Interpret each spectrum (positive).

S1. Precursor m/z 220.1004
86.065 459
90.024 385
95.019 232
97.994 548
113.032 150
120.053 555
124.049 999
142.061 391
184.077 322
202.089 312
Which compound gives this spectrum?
Mass differences fit H2O to 202.089. Formula: undetermined. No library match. Retention 0.6 min.

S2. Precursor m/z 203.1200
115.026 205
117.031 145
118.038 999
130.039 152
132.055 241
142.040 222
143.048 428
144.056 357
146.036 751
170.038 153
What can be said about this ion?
Formula: undetermined. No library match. Retention 0.7 min.

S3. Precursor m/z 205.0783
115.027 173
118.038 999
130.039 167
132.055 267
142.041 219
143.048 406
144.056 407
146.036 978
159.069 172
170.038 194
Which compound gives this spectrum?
Formula: undetermined. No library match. Retention 0.7 min.

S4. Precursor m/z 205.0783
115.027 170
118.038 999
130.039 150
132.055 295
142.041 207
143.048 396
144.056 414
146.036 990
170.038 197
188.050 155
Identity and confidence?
Mass differences fit NH3 to 188.050. Formula: undetermined. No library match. Retention 0.7 min.

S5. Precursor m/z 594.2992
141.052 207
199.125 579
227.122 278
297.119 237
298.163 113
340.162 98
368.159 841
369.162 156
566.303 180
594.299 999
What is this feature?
Mass differences fit CO to 566.303. Formula: undetermined. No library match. Retention 0.7 min.

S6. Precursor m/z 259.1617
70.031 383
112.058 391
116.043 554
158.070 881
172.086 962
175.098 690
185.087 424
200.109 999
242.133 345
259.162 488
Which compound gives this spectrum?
Mass differences fit NH3 to 242.133. Formula: undetermined. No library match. Retention 0.7 min.

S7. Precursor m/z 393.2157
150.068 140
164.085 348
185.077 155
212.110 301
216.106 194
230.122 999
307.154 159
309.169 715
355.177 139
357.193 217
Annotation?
Mass differences fit 2 H2O to 357.193. Formula: undetermined. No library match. Retention 0.7 min.

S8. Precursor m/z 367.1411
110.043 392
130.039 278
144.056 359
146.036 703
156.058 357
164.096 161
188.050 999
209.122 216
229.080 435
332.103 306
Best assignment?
Mass differences fit H2O + NH3 to 332.103. Formula: undetermined. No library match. Retention 0.8 min.

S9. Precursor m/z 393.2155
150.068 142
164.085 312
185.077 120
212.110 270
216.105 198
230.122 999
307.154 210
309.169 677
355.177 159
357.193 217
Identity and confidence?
Mass differences fit 2 H2O to 357.193. Formula: undetermined. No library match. Retention 0.8 min.

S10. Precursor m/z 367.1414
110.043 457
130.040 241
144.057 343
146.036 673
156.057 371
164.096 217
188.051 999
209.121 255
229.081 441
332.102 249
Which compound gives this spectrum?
Mass differences fit H2O + NH3 to 332.102. By mass alone: 130.040 C7H4N3+. Formula: undetermined. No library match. Retention 0.8 min.

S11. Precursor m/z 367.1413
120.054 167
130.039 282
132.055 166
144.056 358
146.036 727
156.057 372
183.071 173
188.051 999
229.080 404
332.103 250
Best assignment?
Mass differences fit H2O + NH3 to 332.103. By mass alone: 132.055 C7H6N3+, 130.039 C7H4N3+. Formula: undetermined. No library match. Retention 0.9 min.

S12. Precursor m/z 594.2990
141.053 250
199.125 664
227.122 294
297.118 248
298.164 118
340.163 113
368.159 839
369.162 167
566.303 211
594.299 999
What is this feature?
Mass differences fit CO to 566.303. Formula: undetermined. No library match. Retention 0.9 min.

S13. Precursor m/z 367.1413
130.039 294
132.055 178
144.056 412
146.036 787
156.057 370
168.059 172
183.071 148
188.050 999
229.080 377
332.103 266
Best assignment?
Mass differences fit H2O + NH3 to 332.103. By mass alone: 132.055 C7H6N3+. Formula: undetermined. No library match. Retention 0.9 min.

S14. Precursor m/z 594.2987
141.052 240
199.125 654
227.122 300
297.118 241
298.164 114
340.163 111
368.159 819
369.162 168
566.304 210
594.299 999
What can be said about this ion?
Mass differences fit CO to 566.304. Formula: undetermined. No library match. Retention 0.9 min.

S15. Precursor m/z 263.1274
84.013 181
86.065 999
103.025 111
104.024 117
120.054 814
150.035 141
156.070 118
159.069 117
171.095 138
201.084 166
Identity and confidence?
Formula: undetermined. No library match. Retention 1.0 min.

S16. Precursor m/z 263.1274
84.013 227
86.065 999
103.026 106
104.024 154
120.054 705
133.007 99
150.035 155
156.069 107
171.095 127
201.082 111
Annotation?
Formula: undetermined. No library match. Retention 1.0 min.

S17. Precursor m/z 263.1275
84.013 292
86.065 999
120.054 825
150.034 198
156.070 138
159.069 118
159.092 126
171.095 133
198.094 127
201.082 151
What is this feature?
By mass alone: 159.092 C10H11N2+. Formula: undetermined. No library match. Retention 1.1 min.

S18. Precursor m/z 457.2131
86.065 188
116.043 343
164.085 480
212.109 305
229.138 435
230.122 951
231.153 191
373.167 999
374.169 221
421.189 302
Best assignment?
Mass differences fit 2 H2O to 421.189. Formula: undetermined. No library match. Retention 1.1 min.

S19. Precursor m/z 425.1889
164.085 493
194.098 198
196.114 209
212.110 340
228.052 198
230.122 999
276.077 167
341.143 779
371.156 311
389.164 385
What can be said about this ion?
Mass differences fit 3 H2O to 371.156. Formula: undetermined. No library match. Retention 1.1 min.

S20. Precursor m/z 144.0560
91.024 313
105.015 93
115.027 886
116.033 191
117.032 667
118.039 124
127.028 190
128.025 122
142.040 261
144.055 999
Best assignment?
Mass differences fit NH3 to 127.028. By mass alone: 118.039 C6H4N3+. Formula: undetermined. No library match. Retention 1.1 min.

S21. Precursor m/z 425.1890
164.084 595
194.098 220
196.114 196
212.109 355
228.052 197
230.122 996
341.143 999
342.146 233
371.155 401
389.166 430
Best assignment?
Mass differences fit 2 H2O to 389.166. Formula: undetermined. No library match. Retention 1.2 min.

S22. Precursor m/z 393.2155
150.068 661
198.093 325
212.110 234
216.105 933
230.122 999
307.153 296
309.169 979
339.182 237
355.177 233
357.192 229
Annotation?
Mass differences fit 2 H2O to 357.192, 3 H2O to 339.182. Formula: undetermined. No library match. Retention 1.3 min.

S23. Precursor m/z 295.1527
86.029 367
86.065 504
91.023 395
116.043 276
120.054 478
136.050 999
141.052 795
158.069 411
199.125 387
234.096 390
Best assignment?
Formula: undetermined. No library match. Retention 1.3 min.

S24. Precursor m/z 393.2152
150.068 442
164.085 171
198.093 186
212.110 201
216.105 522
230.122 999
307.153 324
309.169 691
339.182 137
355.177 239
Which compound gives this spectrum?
Mass differences fit 3 H2O to 339.182. Formula: undetermined. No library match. Retention 1.3 min.

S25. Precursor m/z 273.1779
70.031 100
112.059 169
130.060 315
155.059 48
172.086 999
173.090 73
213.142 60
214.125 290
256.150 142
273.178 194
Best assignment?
Mass differences fit NH3 to 256.150. Formula: undetermined. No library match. Retention 1.4 min.

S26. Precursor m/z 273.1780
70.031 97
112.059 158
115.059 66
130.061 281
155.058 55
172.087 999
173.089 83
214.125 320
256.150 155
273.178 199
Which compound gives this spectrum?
Mass differences fit NH3 to 256.150. Formula: undetermined. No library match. Retention 1.4 min.

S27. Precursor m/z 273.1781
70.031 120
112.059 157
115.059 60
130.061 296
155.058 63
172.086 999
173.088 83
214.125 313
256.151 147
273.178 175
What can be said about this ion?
Mass differences fit NH3 to 256.151. Formula: undetermined. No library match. Retention 1.4 min.

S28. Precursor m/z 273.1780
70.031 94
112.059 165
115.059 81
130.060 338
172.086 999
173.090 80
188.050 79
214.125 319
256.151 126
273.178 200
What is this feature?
Mass differences fit NH3 to 256.151. Formula: undetermined. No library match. Retention 1.5 min.

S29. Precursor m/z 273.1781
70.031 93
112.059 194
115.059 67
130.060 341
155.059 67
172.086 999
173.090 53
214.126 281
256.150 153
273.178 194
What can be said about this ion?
Mass differences fit NH3 to 256.150. Formula: undetermined. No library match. Retention 1.6 min.

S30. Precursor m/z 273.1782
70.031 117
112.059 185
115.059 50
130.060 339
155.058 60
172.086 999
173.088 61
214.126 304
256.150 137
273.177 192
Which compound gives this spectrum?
Mass differences fit NH3 to 256.150. Formula: undetermined. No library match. Retention 1.7 min.

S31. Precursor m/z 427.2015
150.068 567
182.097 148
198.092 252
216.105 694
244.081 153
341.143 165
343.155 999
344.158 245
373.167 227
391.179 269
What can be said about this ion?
Mass differences fit 2 H2O to 391.179. Formula candidates: C20H32N2O6P+ (score 0.15, explains 91%). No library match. Retention 1.7 min.

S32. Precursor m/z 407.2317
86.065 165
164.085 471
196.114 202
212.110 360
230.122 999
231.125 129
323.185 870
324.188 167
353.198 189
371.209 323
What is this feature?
Mass differences fit 2 H2O to 371.209, 3 H2O to 353.198. Formula: undetermined. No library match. Retention 1.7 min.

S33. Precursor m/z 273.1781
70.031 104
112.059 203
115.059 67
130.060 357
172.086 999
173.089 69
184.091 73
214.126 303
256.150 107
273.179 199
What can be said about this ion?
Mass differences fit NH3 to 256.150. Formula: undetermined. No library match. Retention 1.7 min.

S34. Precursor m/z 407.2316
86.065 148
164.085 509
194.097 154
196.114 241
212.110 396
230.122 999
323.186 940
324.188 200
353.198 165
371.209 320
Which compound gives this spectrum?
Mass differences fit 2 H2O to 371.209, 3 H2O to 353.198. Formula: undetermined. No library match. Retention 1.7 min.

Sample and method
Sample origin: Amanita phalloides
Acquired on: impact HD
Study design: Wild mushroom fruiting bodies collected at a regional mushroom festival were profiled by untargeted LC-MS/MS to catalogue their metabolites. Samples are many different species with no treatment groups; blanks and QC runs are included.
Extract: methanol
Setting: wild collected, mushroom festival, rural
Material: mushroom fruiting body tissue
Project: Mount Pisgah Mushrooms 2019 Samples
Keywords: Mushrooms, Mount Pisgah
Repository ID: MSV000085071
